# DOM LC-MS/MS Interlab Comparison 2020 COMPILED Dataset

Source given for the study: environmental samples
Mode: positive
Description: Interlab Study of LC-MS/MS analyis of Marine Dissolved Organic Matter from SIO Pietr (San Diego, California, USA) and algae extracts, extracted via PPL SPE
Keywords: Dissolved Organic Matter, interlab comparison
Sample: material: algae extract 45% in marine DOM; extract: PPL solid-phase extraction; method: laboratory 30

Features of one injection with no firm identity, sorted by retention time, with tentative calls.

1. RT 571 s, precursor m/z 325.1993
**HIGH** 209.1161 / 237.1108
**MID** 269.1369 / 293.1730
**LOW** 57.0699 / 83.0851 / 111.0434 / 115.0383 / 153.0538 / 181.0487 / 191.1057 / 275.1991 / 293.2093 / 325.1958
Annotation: C18H29O5+; most likely C18H28O5 as [M+H]+. No structure assigned.
Peak assignments: 325.1958: precursor; 293.1730: C17H25O4+ loss of CH4O; 269.1369: C14H21O5+ loss of C4H8; 237.1108: C13H17O4+ loss of C5H12O; 209.1161: C12H17O3+ loss of C6H12O2; 191.1057: C12H15O2+ loss of C6H14O3; 181.0487: C9H9O4+ loss of C9H20O; 153.0538: C8H9O3+ loss of C10H20O2; 111.0434: C6H7O2+; 57.0699: C4H9+

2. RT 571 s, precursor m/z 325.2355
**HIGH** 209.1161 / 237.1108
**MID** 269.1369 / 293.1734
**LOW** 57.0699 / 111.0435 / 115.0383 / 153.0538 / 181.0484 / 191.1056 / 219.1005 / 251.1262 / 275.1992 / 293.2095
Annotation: The ion is C19H33O4+. This scan alone may not settle the call. Much of the strong signal is not assigned to this ion.

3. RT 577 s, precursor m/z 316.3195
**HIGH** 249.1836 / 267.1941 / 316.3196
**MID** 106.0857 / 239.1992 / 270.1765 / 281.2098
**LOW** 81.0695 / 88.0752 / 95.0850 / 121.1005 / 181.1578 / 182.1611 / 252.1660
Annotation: C19H42NO2+; most likely C19H38O2 as [M+NH4]+. No structure assigned. Much of the strong signal is not assigned to this ion.

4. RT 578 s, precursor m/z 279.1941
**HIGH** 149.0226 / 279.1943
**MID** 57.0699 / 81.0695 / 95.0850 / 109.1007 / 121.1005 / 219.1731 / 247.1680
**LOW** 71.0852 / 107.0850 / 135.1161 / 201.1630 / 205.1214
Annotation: The ion is C17H27O3+.

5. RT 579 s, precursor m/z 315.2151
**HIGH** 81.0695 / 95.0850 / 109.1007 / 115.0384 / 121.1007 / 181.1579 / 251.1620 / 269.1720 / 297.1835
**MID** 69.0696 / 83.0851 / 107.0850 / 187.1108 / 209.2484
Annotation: C17H31O5+; most likely C17H30O5 as [M+H]+. No structure assigned.
Peak assignments: 251.1620: C15H23O3+ loss of C2H8O2; 181.1579: C12H21O+ loss of C5H10O4; 121.1007: C9H13+ loss of C8H18O5; 115.0384: C5H7O3+; 109.1007: C8H13+; 107.0850: C8H11+; 95.0850: C7H11+; 83.0851: C6H11+; 81.0695: C6H9+; 69.0696: C5H9+

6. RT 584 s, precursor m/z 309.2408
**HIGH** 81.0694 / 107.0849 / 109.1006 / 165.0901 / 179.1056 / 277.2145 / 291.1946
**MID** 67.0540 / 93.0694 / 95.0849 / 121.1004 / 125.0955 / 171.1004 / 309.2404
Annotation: The ion is C19H33O3+.
Peak assignments: 309.2404: precursor; 277.2145: C18H29O2+ loss of CH4O; 179.1056: C11H15O2+ loss of C8H18O; 171.1004: C9H15O3+ loss of C10H18; 165.0901: C10H13O2+ loss of C9H20O; 125.0955: C8H13O+ loss of C11H20O2; 121.1004: C9H13+ loss of C10H20O3; 109.1006: C8H13+; 107.0849: C8H11+; 95.0849: C7H11+; 93.0694: C7H9+; 81.0694: C6H9+; 67.0540: C5H7+

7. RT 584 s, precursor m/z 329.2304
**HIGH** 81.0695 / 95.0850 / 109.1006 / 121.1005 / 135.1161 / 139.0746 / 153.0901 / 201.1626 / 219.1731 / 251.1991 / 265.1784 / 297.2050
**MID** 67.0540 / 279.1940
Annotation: C18H33O5+; most likely C18H32O5 as [M+H]+. No structure assigned.
Peak assignments: 297.2050: C17H29O4+ loss of CH4O; 279.1940: C17H27O3+ loss of CH6O2; 265.1784: C16H25O3+ loss of C2H8O2; 251.1991: C16H27O2+ loss of C2H6O3; 219.1731: C15H23O+ loss of C3H10O4; 201.1626: C15H21+ loss of C3H12O5; 153.0901: C9H13O2+ loss of C9H20O3; 139.0746: C8H11O2+ loss of C10H22O3; 135.1161: C10H15+ loss of C8H18O5; 121.1005: C9H13+; 109.1006: C8H13+; 95.0850: C7H11+; 81.0695: C6H9+; 67.0540: C5H7+

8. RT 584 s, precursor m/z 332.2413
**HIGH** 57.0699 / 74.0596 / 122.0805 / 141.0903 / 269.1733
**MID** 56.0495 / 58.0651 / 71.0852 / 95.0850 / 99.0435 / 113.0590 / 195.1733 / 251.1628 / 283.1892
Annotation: Best ion formula, uncertain: C17H34NO5+.
Peak assignments: 283.1892: C16H27O4+ loss of CH7NO; 269.1733: C15H25O4+ loss of C2H9NO; 251.1628: C15H23O3+ loss of C2H11NO2; 195.1733: C13H23O+ loss of C4H11NO4; 141.0903: C8H13O2+ loss of C9H21NO3; 113.0590: C6H9O2+; 99.0435: C5H7O2+; 95.0850: C7H11+; 71.0852: C5H11+; 57.0699: C4H9+
